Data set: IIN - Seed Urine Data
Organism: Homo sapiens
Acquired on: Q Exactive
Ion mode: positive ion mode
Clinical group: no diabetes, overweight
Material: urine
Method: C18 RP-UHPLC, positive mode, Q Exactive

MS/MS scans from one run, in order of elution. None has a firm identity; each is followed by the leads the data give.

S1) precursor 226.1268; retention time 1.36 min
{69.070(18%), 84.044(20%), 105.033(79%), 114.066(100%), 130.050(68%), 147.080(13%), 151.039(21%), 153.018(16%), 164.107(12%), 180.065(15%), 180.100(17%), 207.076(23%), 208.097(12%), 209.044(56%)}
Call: Low-mass fragments fit 114.066 C4H8N3O+, 84.044 C4H6NO+, 69.070 C5H9+.

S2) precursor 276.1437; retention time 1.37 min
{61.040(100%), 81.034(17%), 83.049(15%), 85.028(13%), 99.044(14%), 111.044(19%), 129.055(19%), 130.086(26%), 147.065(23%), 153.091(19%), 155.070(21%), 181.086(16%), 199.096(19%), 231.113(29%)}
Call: Best ion formula, uncertain: C12H22NO6+. (p = 0.63).
Assigned peaks: 81.034: C5H5O+ | 83.049: C5H7O+ | 85.028: C4H5O2+ | 99.044: C5H7O2+ | 111.044: C6H7O2+ | 129.055: C6H9O3+ | 130.086: C6H12NO2+ | 147.065: C6H11O4+ | 153.091: C9H13O2+ | 155.070: C8H11O3+ | 181.086: C10H13O3+ loss of C2H9NO3 | 199.096: C10H15O4+ loss of C2H7NO2

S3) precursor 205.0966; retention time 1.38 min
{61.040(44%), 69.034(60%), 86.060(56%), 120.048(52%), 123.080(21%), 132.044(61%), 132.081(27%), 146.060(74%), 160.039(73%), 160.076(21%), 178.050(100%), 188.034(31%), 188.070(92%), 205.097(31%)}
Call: Ion C11H13N2O2+, likely [M+H]+ of C11H12N2O2; structure open. (p = 0.85).
Ranked candidates for C11H12N2O2 [M+H]+: 0.44 Tryptophan, NC(Cc1c[nH]c2ccccc12)C(=O)O | 0.04 3-(2-oxo-1,3-dihydroindol-3-yl)propanamide, NC(=O)CCC1C(=O)Nc2ccccc21 | 0.52 none of these
Assigned peaks: 69.034: C4H5O+ | 86.060: C4H8NO+ | 123.080: C8H11O+ loss of C3H2N2O | 132.044: C8H6NO+ loss of C3H7NO | 132.081: C9H10N+ loss of C2H3NO2 | 146.060: C9H8NO+ loss of C2H5NO | 160.039: C9H6NO2+ loss of C2H7N | 160.076: C10H10NO+ loss of CH3NO | 188.070: C11H10NO2+ loss of NH3 | 205.097: C11H13N2O2+ (precursor)

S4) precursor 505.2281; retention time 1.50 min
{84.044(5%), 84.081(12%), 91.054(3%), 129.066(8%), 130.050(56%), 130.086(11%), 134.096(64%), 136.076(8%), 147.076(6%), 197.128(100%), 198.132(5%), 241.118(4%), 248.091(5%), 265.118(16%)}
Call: Candidate ion formulas, none certain: C24H33N4O8+, score 0.13. Low-mass fragments fit 147.076 C5H11N2O3+, 136.076 C8H10NO+, 134.096 C9H12N+, 130.086 C6H12NO2+, 130.050 C5H8NO3+, 129.066 C5H9N2O2+, 84.081 C5H10N+, 84.044 C4H6NO+.

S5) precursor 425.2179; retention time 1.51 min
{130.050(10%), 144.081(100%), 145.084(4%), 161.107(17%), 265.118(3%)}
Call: Candidate ion formulas, none certain: C23H29N4O4+, score 0.63. The first would be C23H28N4O4 as [M+H]+. Under C23H29N4O4+: fragments: 161.107 C10H13N2+, 144.081 C10H10N+, 130.050 C5H8NO3+.

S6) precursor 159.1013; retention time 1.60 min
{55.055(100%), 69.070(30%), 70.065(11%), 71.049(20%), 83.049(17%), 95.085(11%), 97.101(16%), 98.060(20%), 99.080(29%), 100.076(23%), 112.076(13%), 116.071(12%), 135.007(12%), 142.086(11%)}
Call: Precursor loses C2H4O2 to 99.080, CH2O2 + H2O to 95.085. Low-mass fragments fit 116.071 C5H10NO2+, 112.076 C6H10NO+, 100.076 C5H10NO+, 99.080 C6H11O+, 98.060 C5H8NO+, 97.101 C7H13+, 95.085 C7H11+, 83.049 C5H7O+, 71.049 C4H7O+, 69.070 C5H9+, 55.055 C4H7+.

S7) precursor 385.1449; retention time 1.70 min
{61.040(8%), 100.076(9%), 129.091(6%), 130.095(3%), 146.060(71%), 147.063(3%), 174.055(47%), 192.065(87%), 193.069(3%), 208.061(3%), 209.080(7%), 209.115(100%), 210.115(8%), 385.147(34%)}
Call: Low-mass fragments fit 129.091 C7H13O2+, 100.076 C5H10NO+.

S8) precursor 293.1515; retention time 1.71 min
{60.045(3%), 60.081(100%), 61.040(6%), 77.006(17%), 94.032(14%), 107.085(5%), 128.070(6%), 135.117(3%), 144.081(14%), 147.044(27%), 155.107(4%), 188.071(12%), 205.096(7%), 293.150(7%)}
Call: Candidate ion formulas, none certain: C12H25N2O4S+, score 0.10. Low-mass fragments fit 144.081 C10H10N+, 128.070 C6H10NO2+, 60.081 C3H10N+.

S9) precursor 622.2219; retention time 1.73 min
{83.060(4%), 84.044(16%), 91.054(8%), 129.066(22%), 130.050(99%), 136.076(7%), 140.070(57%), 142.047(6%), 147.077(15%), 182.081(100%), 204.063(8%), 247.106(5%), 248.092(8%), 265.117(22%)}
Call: Low-mass fragments fit 147.077 C5H11N2O3+, 140.070 C7H10NO2+, 136.076 C8H10NO+, 130.050 C5H8NO3+, 129.066 C5H9N2O2+, 91.054 C7H7+, 84.044 C4H6NO+.

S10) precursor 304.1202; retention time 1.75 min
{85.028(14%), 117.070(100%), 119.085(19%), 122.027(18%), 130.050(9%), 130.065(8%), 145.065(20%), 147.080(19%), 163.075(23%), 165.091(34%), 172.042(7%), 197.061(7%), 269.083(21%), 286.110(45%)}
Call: Candidate ion formulas, none certain: C13H22NO5S+, score 0.39. Precursor loses H2O to 286.110, H2O + NH3 to 269.083. Low-mass fragments fit 130.065 C9H8N+, 130.050 C5H8NO3+, 119.085 C9H11+, 117.070 C9H9+, 85.028 C4H5O2+.

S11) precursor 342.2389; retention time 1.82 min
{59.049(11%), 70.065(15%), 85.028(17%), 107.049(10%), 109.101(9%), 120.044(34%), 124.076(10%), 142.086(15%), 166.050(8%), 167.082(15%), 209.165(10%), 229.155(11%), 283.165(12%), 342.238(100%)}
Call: Precursor loses C3H9N to 283.165. Low-mass fragments fit 142.086 C7H12NO2+, 124.076 C7H10NO+, 109.101 C8H13+, 107.049 C7H7O+, 85.028 C4H5O2+, 70.065 C4H8N+, 59.049 C3H7O+.

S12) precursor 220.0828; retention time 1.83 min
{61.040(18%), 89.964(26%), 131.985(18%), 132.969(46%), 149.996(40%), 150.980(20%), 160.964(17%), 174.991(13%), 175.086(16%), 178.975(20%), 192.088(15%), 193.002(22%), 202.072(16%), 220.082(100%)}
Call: Best ion formula, uncertain: C9H10N5O2+. The call may need more than this one scan. Much of the strong signal is not assigned to this ion.

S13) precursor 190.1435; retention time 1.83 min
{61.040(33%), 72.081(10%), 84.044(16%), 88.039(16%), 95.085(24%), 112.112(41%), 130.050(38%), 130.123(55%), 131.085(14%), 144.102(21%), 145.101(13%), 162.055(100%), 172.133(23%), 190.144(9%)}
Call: Ion C9H20NO3+, likely [M+H]+ of C9H19NO3; structure open. Likely class: Carboxylic acids and derivatives. (p = 0.93).
Ranked candidates for C9H19NO3 [M+H]+: 0.12 CCCCCC(O)C(N)CC(=O)O (in silico) | 0.05 CCCCC(O)CC(N)CC(=O)O (in silico) | 0.83 none of these
Assigned peaks: 72.081: C4H10N+ | 84.044: C4H6NO+ | 88.039: C3H6NO2+ | 95.085: C7H11+ loss of C2H9NO3 | 112.112: C7H14N+ loss of C2H6O3 | 130.123: C7H16NO+ loss of C2H4O2 | 144.102: C7H14NO2+ loss of C2H6O | 172.133: C9H18NO2+ loss of H2O | 190.144: C9H20NO3+ (precursor)

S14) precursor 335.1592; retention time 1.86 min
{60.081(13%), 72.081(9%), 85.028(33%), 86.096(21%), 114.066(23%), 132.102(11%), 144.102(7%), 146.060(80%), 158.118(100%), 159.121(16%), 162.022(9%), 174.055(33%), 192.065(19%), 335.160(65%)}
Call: Best ion formula, uncertain: C17H23N2O5+. (p = 0.50).
Assigned peaks: 60.081: C3H10N+ | 72.081: C4H10N+ | 85.028: C4H5O2+ | 86.096: C5H12N+ | 132.102: C6H14NO2+ | 144.102: C7H14NO2+ | 146.060: C9H8NO+ | 158.118: C8H16NO2+ | 174.055: C10H8NO2+ | 192.065: C10H10NO3+ | 335.160: C17H23N2O5+ (precursor)

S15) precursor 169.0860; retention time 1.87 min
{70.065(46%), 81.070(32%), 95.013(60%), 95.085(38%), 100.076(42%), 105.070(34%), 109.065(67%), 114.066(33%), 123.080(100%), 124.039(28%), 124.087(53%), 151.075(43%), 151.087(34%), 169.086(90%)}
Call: Precursor loses H2O to 151.075, CH2O2 to 123.080, C2H4O2 to 109.065, C2H2O3 to 95.085. Low-mass fragments fit 124.087 C6H10N3+, 124.039 C6H6NO2+, 123.080 C8H11O+, 109.065 C7H9O+, 105.070 C8H9+, 100.076 C5H10NO+, 95.085 C7H11+, 95.013 C5H3O2+, 81.070 C6H9+.
